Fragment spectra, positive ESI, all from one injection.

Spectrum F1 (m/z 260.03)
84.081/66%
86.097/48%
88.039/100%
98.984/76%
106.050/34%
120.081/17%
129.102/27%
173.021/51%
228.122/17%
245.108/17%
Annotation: Fragments with one fitting formula: 120.081 C8H10N+, 106.050 C3H8NO3+. tR 0.6 min.

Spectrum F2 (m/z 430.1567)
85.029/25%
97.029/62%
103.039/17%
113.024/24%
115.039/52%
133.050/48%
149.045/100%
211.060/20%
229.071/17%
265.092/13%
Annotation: Fragments with one fitting formula: 149.045 C5H9O5+, 115.039 C5H7O3+, 113.024 C5H5O3+, 103.039 C4H7O3+, 97.029 C5H5O2+, 85.029 C4H5O2+. tR 0.7 min.

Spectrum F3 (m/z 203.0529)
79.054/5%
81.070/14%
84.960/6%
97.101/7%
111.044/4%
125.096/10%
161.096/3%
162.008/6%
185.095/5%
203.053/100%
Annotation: Fragments with one fitting formula: 79.054 C6H7+. tR 0.8 min.

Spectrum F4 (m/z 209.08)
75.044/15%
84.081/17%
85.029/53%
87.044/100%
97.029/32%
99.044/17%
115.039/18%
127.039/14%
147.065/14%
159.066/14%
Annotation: Fragments with one fitting formula: 159.066 C7H11O4+, 127.039 C6H7O3+, 115.039 C5H7O3+, 99.044 C5H7O2+, 97.029 C5H5O2+, 87.044 C4H7O2+, 85.029 C4H5O2+, 75.044 C3H7O2+. tR 0.8 min.

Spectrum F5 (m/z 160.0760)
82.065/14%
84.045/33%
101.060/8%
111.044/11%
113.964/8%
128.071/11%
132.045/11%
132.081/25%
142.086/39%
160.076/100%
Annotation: Fragments with one fitting formula: 132.081 C9H10N+, 82.065 C5H8N+. tR 0.9 min.

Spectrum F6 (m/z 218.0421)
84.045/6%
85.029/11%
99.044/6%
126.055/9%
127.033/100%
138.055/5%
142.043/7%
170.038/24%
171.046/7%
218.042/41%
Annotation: Fragments with one fitting formula: 126.055 C6H8NO2+, 99.044 C5H7O2+, 85.029 C4H5O2+, 84.045 C4H6NO+. tR 1.0 min.

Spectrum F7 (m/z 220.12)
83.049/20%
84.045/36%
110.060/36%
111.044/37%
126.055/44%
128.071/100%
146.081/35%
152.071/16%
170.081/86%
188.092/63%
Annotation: Fragments with one fitting formula: 152.071 C8H10NO2+, 146.081 C6H12NO3+, 128.071 C6H10NO2+, 84.045 C4H6NO+, 83.049 C5H7O+. tR 1.2 min.

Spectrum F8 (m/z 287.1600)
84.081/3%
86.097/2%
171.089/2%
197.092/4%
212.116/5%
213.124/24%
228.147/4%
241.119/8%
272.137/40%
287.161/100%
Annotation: Fragments with one fitting formula: 84.081 C5H10N+. tR 1.2 min.

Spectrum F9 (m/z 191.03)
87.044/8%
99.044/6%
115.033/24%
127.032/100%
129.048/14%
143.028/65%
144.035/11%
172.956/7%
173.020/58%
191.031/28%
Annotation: Fragments with one fitting formula: 99.044 C5H7O2+, 87.044 C4H7O2+. tR 1.3 min.

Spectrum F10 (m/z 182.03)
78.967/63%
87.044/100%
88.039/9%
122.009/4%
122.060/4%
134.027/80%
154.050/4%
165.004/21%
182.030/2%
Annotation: No annotation. tR 1.7 min.

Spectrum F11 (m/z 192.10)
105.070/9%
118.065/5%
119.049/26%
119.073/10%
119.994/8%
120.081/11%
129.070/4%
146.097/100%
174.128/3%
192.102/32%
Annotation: Fragments with one fitting formula: 120.081 C8H10N+. tR 2.1 min.

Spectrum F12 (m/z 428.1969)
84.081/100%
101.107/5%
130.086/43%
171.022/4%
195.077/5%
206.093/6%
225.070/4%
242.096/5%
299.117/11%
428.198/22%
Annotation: Fragments with one fitting formula: 130.086 C6H12NO2+, 101.107 C5H13N2+, 84.081 C5H10N+. tR 2.2 min.

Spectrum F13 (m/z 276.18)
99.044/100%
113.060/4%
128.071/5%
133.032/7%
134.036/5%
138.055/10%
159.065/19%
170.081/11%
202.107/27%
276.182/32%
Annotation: Fragments with one fitting formula: 128.071 C6H10NO2+, 99.044 C5H7O2+. tR 2.2 min.

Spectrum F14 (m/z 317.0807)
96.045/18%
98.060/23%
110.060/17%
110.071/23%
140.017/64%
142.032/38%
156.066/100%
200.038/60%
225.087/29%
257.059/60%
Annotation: Fragments with one fitting formula: 156.066 C7H10NO3+, 110.071 C5H8N3+, 110.060 C6H8NO+, 98.060 C5H8NO+, 96.045 C5H6NO+. tR 2.5 min.

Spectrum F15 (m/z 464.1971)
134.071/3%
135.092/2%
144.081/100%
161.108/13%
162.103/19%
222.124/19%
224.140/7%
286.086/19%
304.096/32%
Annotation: Fragments with one fitting formula: 162.103 C9H12N3+, 161.108 C10H13N2+, 144.081 C10H10N+. tR 3.0 min.

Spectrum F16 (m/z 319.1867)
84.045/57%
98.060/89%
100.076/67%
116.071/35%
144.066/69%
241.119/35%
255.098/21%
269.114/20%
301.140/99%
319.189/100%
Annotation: Fragments with one fitting formula: 144.066 C6H10NO3+, 116.071 C5H10NO2+, 100.076 C5H10NO+, 98.060 C5H8NO+, 84.045 C4H6NO+. tR 3.1 min.

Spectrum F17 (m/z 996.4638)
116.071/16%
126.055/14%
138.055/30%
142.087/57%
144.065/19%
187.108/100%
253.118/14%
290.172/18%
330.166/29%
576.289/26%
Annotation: Fragments with one fitting formula: 144.065 C6H10NO3+, 142.087 C7H12NO2+, 138.055 C7H8NO2+, 126.055 C6H8NO2+, 116.071 C5H10NO2+. tR 3.3 min.

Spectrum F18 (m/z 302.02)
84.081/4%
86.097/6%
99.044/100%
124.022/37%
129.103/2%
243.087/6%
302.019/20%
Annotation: Fragments with one fitting formula: 99.044 C5H7O2+, 86.097 C5H12N+. tR 3.3 min.

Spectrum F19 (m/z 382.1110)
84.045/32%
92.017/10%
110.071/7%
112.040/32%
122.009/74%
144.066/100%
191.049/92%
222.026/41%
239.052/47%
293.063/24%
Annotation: Fragments with one fitting formula: 144.066 C6H10NO3+, 112.040 C5H6NO2+, 110.071 C5H8N3+, 84.045 C4H6NO+. tR 3.4 min.

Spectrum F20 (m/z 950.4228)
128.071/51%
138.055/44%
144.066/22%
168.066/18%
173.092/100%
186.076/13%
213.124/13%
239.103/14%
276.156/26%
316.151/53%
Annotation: Fragments with one fitting formula: 173.092 C7H13N2O3+, 168.066 C8H10NO3+, 144.066 C6H10NO3+, 138.055 C7H8NO2+, 128.071 C6H10NO2+. tR 3.5 min.

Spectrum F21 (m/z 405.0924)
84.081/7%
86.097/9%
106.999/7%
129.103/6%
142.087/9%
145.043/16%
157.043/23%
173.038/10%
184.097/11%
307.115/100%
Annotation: Fragments with one fitting formula: 142.087 C7H12NO2+, 129.103 C6H13N2O+, 86.097 C5H12N+, 84.081 C5H10N+. tR 3.6 min.

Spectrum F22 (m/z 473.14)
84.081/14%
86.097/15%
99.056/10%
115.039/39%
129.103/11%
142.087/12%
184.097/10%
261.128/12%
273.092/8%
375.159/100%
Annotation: Fragments with one fitting formula: 142.087 C7H12NO2+, 129.103 C6H13N2O+, 115.039 C5H7O3+, 99.056 C4H7N2O+, 86.097 C5H12N+, 84.081 C5H10N+. tR 3.6 min.

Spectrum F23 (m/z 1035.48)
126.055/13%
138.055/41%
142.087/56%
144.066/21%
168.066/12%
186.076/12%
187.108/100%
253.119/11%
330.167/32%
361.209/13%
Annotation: Fragments with one fitting formula: 168.066 C8H10NO3+, 144.066 C6H10NO3+, 142.087 C7H12NO2+, 138.055 C7H8NO2+, 126.055 C6H8NO2+. tR 3.7 min.

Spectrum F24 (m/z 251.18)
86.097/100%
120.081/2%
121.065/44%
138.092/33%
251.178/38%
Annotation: Fragments with one fitting formula: 86.097 C5H12N+. tR 3.7 min.

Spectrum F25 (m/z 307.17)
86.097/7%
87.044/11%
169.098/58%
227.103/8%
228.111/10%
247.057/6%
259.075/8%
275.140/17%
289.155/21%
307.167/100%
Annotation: Fragments with one fitting formula: 87.044 C4H7O2+, 86.097 C5H12N+. tR 3.7 min.

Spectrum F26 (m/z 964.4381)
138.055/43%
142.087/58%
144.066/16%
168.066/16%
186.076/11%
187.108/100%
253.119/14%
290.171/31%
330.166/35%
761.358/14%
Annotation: Fragments with one fitting formula: 168.066 C8H10NO3+, 144.066 C6H10NO3+, 142.087 C7H12NO2+, 138.055 C7H8NO2+. tR 3.7 min.

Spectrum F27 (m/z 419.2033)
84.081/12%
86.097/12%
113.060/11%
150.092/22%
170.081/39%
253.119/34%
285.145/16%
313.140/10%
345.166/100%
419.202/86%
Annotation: Fragments with one fitting formula: 170.081 C8H12NO3+, 150.092 C9H12NO+, 113.060 C6H9O2+, 86.097 C5H12N+, 84.081 C5H10N+. tR 3.8 min.

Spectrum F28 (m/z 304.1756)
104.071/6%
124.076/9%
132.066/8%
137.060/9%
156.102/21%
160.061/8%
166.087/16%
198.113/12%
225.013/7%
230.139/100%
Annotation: Fragments with one fitting formula: 160.061 C6H10NO4+, 156.102 C8H14NO2+, 132.066 C5H10NO3+, 124.076 C7H10NO+, 104.071 C4H10NO2+. tR 3.8 min.

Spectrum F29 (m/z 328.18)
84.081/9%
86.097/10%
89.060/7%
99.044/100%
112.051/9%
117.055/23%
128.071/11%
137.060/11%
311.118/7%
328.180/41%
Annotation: Fragments with one fitting formula: 128.071 C6H10NO2+, 117.055 C5H9O3+, 112.051 C4H6N3O+, 99.044 C5H7O2+, 89.060 C4H9O2+, 86.097 C5H12N+, 84.081 C5H10N+. tR 3.8 min.

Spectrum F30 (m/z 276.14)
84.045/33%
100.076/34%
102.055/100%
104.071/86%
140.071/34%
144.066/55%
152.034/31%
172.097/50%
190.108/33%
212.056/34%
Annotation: Fragments with one fitting formula: 104.071 C4H10NO2+, 100.076 C5H10NO+, 84.045 C4H6NO+. tR 3.9 min.

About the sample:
Source given for the study: environmental samples
Acquired on: Q Exactive
Extract: solid-phase extraction (PPL)
Setting: coral reef, Moorea
Material: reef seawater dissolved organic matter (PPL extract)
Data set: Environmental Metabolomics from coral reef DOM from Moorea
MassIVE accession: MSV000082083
